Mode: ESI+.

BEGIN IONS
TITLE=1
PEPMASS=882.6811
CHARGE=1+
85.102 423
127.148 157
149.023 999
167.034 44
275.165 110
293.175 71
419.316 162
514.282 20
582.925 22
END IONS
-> Low-mass fragments fit 127.148 C9H19+, 85.102 C6H13+. No formula scored well. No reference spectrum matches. RT = 6.8 min

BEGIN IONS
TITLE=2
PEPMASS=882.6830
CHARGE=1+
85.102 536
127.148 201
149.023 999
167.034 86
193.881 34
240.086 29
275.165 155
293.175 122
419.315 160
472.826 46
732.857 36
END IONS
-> Low-mass fragments fit 127.148 C9H19+, 85.102 C6H13+. No formula scored well. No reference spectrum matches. RT = 6.9 min

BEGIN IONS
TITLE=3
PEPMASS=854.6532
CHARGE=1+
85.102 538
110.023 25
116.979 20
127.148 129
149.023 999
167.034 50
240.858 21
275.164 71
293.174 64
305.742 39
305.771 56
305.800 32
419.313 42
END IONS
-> Ion formula probably C52H88NO8+. Another ion of the same compound would help confirm this. Estimated probability 0.67. RT = 6.8 min.
Peaks:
- 85.102 C6H13+
- 127.148 C9H19+
- 149.023 C8H5O3+
- 167.034 C8H7O4+
- 275.164 C17H23O3+
- 293.174 C17H25O4+

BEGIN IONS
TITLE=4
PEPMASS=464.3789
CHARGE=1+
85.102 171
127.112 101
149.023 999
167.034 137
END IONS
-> Low-mass fragments fit 127.112 C8H15O+, 85.102 C6H13+. No formula scored well. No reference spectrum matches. RT = 7.3 min

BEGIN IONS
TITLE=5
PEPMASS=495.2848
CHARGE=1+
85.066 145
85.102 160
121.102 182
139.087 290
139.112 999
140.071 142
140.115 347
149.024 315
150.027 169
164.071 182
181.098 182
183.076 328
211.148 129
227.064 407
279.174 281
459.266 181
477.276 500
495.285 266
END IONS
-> [M+H]+ of C29H38N2O5, probably CCC1C(C)CC2C3CC4=CCC(=O)c5c(O)[nH]c(c5O)CCCNC(=O)C=CCC4C3C3OC3C12. Estimated probability 0.77. RT = 7.1 min.
Peaks:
- 85.066 C5H9O+
- 85.102 C6H13+
- 121.102 C9H13+
- 139.087 C7H11N2O+
- 139.112 C9H15O+
- 140.071 C7H10NO2+
- 149.024 C8H5O3+
- 164.071 C9H10NO2+
- 183.076 C8H11N2O3+
- 211.148 C16H19+
- 279.174 C20H23O+
- 459.266 C29H35N2O3+ (loss of 2 H2O)
- 477.276 C29H37N2O4+ (loss of H2O)
- 495.285 precursor
Candidates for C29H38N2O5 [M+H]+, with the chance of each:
- CCC1C(C)CC2C3CC4=CCC(=O)c5c(O)[nH]c(c5O)CCCNC(=O)C=CCC4C3C3OC3C12 77%
- other 23%

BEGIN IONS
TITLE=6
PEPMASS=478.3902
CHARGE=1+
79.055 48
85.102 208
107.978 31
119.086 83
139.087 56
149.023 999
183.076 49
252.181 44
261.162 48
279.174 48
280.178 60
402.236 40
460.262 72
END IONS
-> The ion is C29H52NO4+. Likely class: Benzene and substituted derivatives. This scan alone may not settle the call. Estimated probability 0.96. RT = 6.8 min.
Peaks:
- 79.055 C6H7+
- 85.102 C6H13+
- 119.086 C9H11+
- 149.023 C8H5O3+

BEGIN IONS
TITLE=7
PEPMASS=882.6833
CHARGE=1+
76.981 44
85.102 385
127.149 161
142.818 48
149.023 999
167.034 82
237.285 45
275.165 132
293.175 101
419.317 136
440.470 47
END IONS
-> Low-mass fragments fit 127.149 C9H19+, 85.102 C6H13+. No formula scored well. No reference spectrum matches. RT = 7.0 min

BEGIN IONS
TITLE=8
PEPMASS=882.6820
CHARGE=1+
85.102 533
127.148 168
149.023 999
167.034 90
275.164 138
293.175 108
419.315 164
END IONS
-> Low-mass fragments fit 127.148 C9H19+, 85.102 C6H13+. No formula scored well. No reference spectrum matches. RT = 6.7 min

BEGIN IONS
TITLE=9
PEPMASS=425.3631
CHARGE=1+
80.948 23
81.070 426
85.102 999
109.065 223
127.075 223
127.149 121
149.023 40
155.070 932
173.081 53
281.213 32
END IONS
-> [M+H]+ of C26H48O4, probably DINCH, CC(C)CCCCCCOC(=O)C1CCCCC1C(=O)OCCCCCCC(C)C. Likely class: Fatty Acyls. Estimated probability 0.82. RT = 7.2 min.
Peaks:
- 81.070 C6H9+
- 85.102 C6H13+ (*CCCC(C)C)
- 109.065 C7H9O+
- 127.075 C7H11O2+
- 127.149 C9H19+ (*CCCCCCC(C)C)
- 155.070 C8H11O3+
- 173.081 C8H13O4+
Candidates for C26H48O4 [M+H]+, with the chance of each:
- DINCH, CC(C)CCCCCCOC(=O)C1CCCCC1C(=O)OCCCCCCC(C)C 82%
- dinonyl cyclohexane-1,2-dicarboxylate, CCCCCCCCCOC(=O)C1CCCCC1C(=O)OCCCCCCCCC 4%
- other 14%

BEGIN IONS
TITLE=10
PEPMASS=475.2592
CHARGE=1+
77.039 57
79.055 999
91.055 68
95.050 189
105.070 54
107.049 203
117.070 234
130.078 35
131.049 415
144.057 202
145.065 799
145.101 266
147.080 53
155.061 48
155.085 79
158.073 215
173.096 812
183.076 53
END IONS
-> Candidate ion formulas, none certain: C29H35N2O4+ 0.59. Top candidate: [M+H]+ of C29H34N2O4. Under C29H35N2O4+: peaks explained: 183.076 C8H11N2O3+, 173.096 C12H13O+, 155.085 C12H11+, 155.061 C10H7N2+, 147.080 C10H11O+, 145.101 C11H13+, 145.065 C10H9O+, 131.049 C9H7O+, 117.070 C9H9+, 107.049 C7H7O+, 105.070 C8H9+, 95.050 C6H7O+, 91.055 C7H7+, 79.055 C6H7+, 77.039 C6H5+. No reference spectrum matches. RT = 6.9 min

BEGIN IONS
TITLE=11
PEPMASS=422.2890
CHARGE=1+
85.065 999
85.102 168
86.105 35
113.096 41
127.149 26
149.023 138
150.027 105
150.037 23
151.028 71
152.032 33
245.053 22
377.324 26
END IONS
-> Ion C24H40NO5+, likely [M+NH4]+ of C24H36O5; structure open. Estimated probability 0.73. RT = 6.9 min.
Peaks:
- 85.065 C5H9O+
- 85.102 C6H13+
- 113.096 C7H13O+
- 149.023 C8H5O3+

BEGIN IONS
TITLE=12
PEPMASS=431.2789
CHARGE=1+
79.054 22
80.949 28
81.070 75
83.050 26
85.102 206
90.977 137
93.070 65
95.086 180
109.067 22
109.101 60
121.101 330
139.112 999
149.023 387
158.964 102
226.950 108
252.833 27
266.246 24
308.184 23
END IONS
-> Candidate ion formulas, none certain: C26H39O5+ 0.83. Top candidate: [M+H]+ of C26H38O5. Under C26H39O5+: peaks explained: 149.023 C8H5O3+, 139.112 C9H15O+, 121.101 C9H13+, 109.101 C8H13+, 95.086 C7H11+, 93.070 C7H9+, 85.102 C6H13+, 81.070 C6H9+. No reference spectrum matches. RT = 7.0 min

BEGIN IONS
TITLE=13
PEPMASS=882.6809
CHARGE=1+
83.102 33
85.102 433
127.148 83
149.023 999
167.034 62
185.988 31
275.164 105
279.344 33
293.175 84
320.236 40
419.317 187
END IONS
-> Low-mass fragments fit 127.148 C9H19+, 85.102 C6H13+. No formula scored well. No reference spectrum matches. RT = 6.9 min

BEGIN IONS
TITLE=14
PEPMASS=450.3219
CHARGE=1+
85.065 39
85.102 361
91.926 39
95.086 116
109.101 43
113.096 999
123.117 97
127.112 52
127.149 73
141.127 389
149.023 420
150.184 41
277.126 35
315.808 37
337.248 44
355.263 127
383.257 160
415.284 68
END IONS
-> Ion C26H44NO5+, likely [M+NH4]+ of C26H40O5; structure open. Likely class: Benzene and substituted derivatives. Estimated probability 0.82. RT = 7.1 min.
Peaks:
- 85.102 C6H13+
- 95.086 C7H11+
- 109.101 C8H13+
- 113.096 C7H13O+
- 123.117 C9H15+
- 127.112 C8H15O+
- 127.149 C9H19+
- 141.127 C9H17O+
- 149.023 C8H5O3+
- 355.263 C24H35O2+ (loss of C2H9NO3)
- 383.257 C25H35O3+ (loss of CH9NO2)
- 415.284 C26H39O4+ (loss of H2O + NH3)

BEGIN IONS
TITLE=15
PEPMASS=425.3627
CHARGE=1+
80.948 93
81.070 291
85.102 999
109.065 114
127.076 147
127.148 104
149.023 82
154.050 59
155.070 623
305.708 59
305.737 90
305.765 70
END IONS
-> [M+H]+ of C26H48O4, probably DINCH, CC(C)CCCCCCOC(=O)C1CCCCC1C(=O)OCCCCCCC(C)C. Likely class: Fatty Acyls. Estimated probability 0.81. RT = 7.1 min.
Peaks:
- 81.070 C6H9+
- 85.102 C6H13+ (*CCCC(C)C)
- 109.065 C7H9O+
- 127.076 C7H11O2+
- 127.148 C9H19+ (*CCCCCCC(C)C)
- 155.070 C8H11O3+
Candidates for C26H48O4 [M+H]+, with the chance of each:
- DINCH, CC(C)CCCCCCOC(=O)C1CCCCC1C(=O)OCCCCCCC(C)C 81%
- dinonyl cyclohexane-1,2-dicarboxylate, CCCCCCCCCOC(=O)C1CCCCC1C(=O)OCCCCCCCCC 4%
- other 15%

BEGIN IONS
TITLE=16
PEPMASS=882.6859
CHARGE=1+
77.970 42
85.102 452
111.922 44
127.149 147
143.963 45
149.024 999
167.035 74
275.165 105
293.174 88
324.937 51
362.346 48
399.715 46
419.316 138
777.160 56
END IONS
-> Low-mass fragments fit 127.149 C9H19+, 85.102 C6H13+. No formula scored well. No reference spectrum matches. RT = 7.0 min

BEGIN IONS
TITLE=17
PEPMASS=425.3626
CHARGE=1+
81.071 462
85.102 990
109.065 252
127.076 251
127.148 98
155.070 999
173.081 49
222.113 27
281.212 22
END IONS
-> [M+H]+ of C26H48O4, probably DINCH, CC(C)CCCCCCOC(=O)C1CCCCC1C(=O)OCCCCCCC(C)C. Likely class: Fatty Acyls. Estimated probability 0.82. RT = 7.3 min.
Peaks:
- 81.071 C6H9+
- 85.102 C6H13+ (*CCCC(C)C)
- 109.065 C7H9O+
- 127.076 C7H11O2+
- 127.148 C9H19+ (*CCCCCCC(C)C)
- 155.070 C8H11O3+
- 173.081 C8H13O4+
Candidates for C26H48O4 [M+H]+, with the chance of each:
- DINCH, CC(C)CCCCCCOC(=O)C1CCCCC1C(=O)OCCCCCCC(C)C 82%
- dinonyl cyclohexane-1,2-dicarboxylate, CCCCCCCCCOC(=O)C1CCCCC1C(=O)OCCCCCCCCC 4%
- other 14%

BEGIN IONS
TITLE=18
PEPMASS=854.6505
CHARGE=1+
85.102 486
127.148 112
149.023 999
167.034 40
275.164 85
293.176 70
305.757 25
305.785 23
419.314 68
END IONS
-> Ion C52H88NO8+, likely [2M+NH4]+ of C26H42O4; structure open. Likely class: Benzene and substituted derivatives. Another ion of the same compound would help confirm this. Estimated probability 0.84. RT = 6.7 min.
Peaks:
- 85.102 C6H13+
- 127.148 C9H19+
- 149.023 C8H5O3+
- 275.164 C17H23O3+
- 293.176 C17H25O4+

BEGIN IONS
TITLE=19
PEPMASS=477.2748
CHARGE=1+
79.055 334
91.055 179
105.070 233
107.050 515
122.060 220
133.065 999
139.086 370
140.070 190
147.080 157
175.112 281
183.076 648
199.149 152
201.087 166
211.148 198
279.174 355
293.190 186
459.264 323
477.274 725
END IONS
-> Ion formula probably C29H37N2O4+. Estimated probability 0.57. RT = 7.0 min.
Peaks:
- 79.055 C6H7+
- 91.055 C7H7+
- 105.070 C8H9+
- 107.050 C7H7O+
- 122.060 C7H8NO+
- 133.065 C9H9O+
- 139.086 C7H11N2O+
- 140.070 C7H10NO2+
- 147.080 C10H11O+
- 175.112 C12H15O+
- 183.076 C8H11N2O3+
- 199.149 C15H19+
- 201.087 C8H13N2O4+
- 211.148 C16H19+
- 279.174 C20H23O+ (loss of C9H14N2O3)
- 293.190 C21H25O+ (loss of C8H12N2O3)
- 459.264 C29H35N2O3+ (loss of H2O)
- 477.274 precursor

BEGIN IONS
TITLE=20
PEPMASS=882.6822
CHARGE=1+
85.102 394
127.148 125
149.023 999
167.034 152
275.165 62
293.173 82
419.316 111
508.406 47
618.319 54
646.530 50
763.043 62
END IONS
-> Low-mass fragments fit 127.148 C9H19+, 85.102 C6H13+. No formula scored well. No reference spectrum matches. RT = 7.1 min

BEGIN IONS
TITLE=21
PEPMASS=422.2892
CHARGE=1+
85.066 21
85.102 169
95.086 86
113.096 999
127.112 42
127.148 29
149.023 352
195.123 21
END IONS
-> Ion formula probably C24H40NO5+. This scan alone may not settle the call. Estimated probability 0.84. RT = 7.1 min.
Peaks:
- 85.102 C6H13+
- 95.086 C7H11+
- 113.096 C7H13O+
- 127.112 C8H15O+
- 149.023 C8H5O3+

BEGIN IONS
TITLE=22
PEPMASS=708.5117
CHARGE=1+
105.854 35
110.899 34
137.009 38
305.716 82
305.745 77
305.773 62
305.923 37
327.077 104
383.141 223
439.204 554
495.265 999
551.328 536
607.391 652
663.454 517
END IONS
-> Mass differences fit C2H7N to 663.454. Candidate ion formulas, none certain: C44H71NO4P+ 0.15. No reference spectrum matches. RT = 7.0 min

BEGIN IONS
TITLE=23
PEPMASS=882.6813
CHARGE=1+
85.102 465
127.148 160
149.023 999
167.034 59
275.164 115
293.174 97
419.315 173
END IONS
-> Low-mass fragments fit 127.148 C9H19+, 85.102 C6H13+. No formula scored well. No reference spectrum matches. RT = 6.7 min

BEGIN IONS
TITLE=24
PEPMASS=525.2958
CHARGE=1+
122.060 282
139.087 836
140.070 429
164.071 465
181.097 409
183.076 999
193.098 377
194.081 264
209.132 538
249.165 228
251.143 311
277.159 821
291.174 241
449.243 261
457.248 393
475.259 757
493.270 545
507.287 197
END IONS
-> Ion C30H41N2O6+, likely [M+H]+ of C30H40N2O6; structure open. Likely class: Prenol lipids. Estimated probability 0.85. RT = 6.6 min.
Peaks:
- 122.060 C7H8NO+
- 139.087 C7H11N2O+
- 140.070 C7H10NO2+
- 164.071 C9H10NO2+
- 181.097 C9H13N2O2+
- 183.076 C8H11N2O3+
- 193.098 C10H13N2O2+
- 194.081 C10H12NO3+
- 209.132 C16H17+
- 249.165 C19H21+
- 251.143 C18H19O+
- 277.159 C20H21O+
- 291.174 C21H23O+
- 449.243 C27H33N2O4+ (loss of C3H8O2)
- 457.248 C29H33N2O3+ (loss of CH8O3)
- 475.259 C29H35N2O4+ (loss of CH6O2)
- 493.270 C29H37N2O5+ (loss of CH4O)
- 507.287 C30H39N2O5+ (loss of H2O)
Candidates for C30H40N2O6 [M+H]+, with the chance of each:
- Ikarugamycin epoxide, COC(C)C1C(C)CC2C3CC4C=CC(=O)C5=C(O)C(CCCNC(=O)C=CCC4C2C2OC2C31)NC5=O 11%
- COC(C)C1C(C)CC2C3CC4C=CC(=O)C56CC(CCNC(=O)C=CCC4C3C3OC3C21)C(NC5=O)O6 8%
- COC(C)C1C(C)CC2C3CC4C=CC(=O)C5=C(O)C(CCCNC(=O)C=CCC4C3C3OC3C21)NC5=O (in silico) 5%
- other 76%

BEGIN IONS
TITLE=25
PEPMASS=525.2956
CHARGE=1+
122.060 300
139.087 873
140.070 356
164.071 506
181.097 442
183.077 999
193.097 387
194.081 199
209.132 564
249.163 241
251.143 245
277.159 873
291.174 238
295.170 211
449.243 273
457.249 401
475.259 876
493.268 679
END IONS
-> Ion C30H41N2O6+, likely [M+H]+ of C30H40N2O6; structure open. Estimated probability 0.85. RT = 6.7 min.
Peaks:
- 122.060 C7H8NO+
- 139.087 C7H11N2O+
- 140.070 C7H10NO2+
- 164.071 C9H10NO2+
- 181.097 C9H13N2O2+
- 183.077 C8H11N2O3+
- 193.097 C10H13N2O2+
- 194.081 C10H12NO3+
- 209.132 C16H17+
- 249.163 C19H21+
- 251.143 C18H19O+
- 277.159 C20H21O+
- 291.174 C21H23O+
- 295.170 C20H23O2+
- 449.243 C27H33N2O4+ (loss of C3H8O2)
- 457.249 C29H33N2O3+ (loss of CH8O3)
- 475.259 C29H35N2O4+ (loss of CH6O2)
- 493.268 C29H37N2O5+ (loss of CH4O)
Candidates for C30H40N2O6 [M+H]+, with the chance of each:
- Ikarugamycin epoxide, COC(C)C1C(C)CC2C3CC4C=CC(=O)C5=C(O)C(CCCNC(=O)C=CCC4C2C2OC2C31)NC5=O 11%
- COC(C)C1C(C)CC2C3CC4C=CC(=O)C56CC(CCNC(=O)C=CCC4C3C3OC3C21)C(NC5=O)O6 8%
- COC(C)C1C(C)CC2C3CC4C=CC(=O)C5=C(O)C(CCCNC(=O)C=CCC4C3C3OC3C21)NC5=O (in silico) 5%
- other 76%

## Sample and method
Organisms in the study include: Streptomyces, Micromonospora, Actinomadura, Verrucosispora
MS platform: Q Exactive
Preparation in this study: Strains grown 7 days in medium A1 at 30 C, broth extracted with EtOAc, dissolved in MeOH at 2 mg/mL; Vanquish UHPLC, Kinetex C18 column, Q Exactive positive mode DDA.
Run details: strain: PTE-065; medium: medium A1; time: 7 days; extract: ethyl acetate; method: Q Exactive, C18, positive mode; material: bacterial culture crude extract
Title: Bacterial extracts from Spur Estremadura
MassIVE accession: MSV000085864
